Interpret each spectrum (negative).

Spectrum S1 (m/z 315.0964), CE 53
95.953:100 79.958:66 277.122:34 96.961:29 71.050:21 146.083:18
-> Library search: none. No confident formula. Low-mass fragments fit 146.083 C6H12NO3-, 71.050 C4H7O-. RT = 1.1 min

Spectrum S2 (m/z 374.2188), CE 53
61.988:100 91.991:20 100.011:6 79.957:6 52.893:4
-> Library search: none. Ranked ion formulas (unconfirmed): C18H32NO7-, score 0.67. RT = 1.1 min

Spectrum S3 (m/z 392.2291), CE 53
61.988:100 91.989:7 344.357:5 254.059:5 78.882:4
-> Ion formula probably C18H34NO8-. RT = 1.2 min

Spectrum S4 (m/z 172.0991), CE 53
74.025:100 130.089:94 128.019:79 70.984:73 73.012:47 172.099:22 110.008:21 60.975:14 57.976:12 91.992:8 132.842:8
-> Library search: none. No confident formula. Precursor loses C2H2O to 130.089. Low-mass fragments fit 74.025 C2H4NO2-. Commonly read as 74.025 (glycinate), though other structures fit. RT = 1.4 min

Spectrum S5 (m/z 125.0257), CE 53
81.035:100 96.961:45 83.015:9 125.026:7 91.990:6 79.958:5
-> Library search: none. No confident formula. Precursor loses CO2 to 81.035. Low-mass fragments fit 81.035 C5H5O-. RT = 1.4 min

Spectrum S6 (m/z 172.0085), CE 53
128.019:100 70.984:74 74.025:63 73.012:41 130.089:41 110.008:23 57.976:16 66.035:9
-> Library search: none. No confident formula. Precursor loses CO2 to 128.019. Low-mass fragments fit 74.025 C2H4NO2-, 66.035 C4H4N-. Commonly read as 74.025 (glycinate), though other structures fit. The spectrum may be mixed. RT = 1.4 min

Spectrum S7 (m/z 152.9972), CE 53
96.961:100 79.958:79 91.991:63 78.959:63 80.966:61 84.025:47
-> Likely inorganic or metal-containing ion. RT = 1.8 min

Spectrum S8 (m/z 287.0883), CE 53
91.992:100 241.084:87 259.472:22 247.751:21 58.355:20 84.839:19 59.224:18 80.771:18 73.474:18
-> Ion formula probably C11H15N2O7-. RT = 1.8 min

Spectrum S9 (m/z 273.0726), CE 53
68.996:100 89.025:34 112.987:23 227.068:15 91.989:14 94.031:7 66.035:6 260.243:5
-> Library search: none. No confident formula. Precursor loses CH2O2 to 227.068. Low-mass fragments fit 66.035 C4H4N-. RT = 2.5 min

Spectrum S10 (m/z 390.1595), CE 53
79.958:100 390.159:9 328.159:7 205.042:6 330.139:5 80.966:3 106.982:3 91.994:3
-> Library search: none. Ranked ion formulas (unconfirmed): C17H28NO7S-, score 0.26. RT = 2.7 min

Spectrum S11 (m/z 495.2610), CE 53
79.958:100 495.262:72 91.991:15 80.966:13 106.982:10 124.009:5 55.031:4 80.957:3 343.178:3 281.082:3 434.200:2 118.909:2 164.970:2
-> C26H40NO6S-; most likely C26H41NO6S as [M-H]-. No structure assigned. The selected precursor is its M+1 isotope peak. RT = 2.7 min

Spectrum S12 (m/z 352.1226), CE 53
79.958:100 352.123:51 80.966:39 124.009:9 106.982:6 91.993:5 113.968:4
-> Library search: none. Ranked ion formulas (unconfirmed): C17H22NO5S-, score 0.44. RT = 2.7 min

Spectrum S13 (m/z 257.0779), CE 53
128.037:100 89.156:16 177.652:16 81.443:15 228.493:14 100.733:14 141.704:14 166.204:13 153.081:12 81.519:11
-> Ion formula probably C10H13N2O6-. Much of the strong signal is not assigned to this ion. RT = 2.8 min

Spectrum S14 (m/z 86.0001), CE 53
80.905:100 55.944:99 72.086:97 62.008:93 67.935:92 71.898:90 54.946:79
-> Likely inorganic or metal-containing ion. RT = 3.2 min

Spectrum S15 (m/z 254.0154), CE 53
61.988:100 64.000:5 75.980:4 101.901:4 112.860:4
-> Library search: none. Ranked ion formulas (unconfirmed): C7H12NO5S2-, score 0.09. RT = 3.6 min

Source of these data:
Organism: Mus musculus
Mass spectrometer: Thermo Q Exactive Orbitrap
Study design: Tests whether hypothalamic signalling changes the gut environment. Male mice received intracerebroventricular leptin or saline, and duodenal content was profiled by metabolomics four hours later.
Sample: material: duodenum intestinal content; time: 4 h after injection; dose: 3 µg per mouse; treatment: intracerebroventricular leptin; sample source: Intestinal content
Project: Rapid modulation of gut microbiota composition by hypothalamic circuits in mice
